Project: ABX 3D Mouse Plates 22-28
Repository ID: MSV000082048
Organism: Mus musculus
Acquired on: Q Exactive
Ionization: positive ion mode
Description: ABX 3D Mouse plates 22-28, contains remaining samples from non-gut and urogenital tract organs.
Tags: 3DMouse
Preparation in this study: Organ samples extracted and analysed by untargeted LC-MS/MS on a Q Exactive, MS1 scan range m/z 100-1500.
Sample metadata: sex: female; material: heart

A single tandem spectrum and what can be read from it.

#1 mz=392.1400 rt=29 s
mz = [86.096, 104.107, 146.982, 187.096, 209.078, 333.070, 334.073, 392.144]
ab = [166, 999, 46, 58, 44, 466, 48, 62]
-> By mass alone: 104.107 C5H14NO+, 86.096 C5H12N+. Commonly read as 104.107 (choline), 86.096 (leucine or isoleucine immonium), though other structures fit. No formula scored well. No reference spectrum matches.
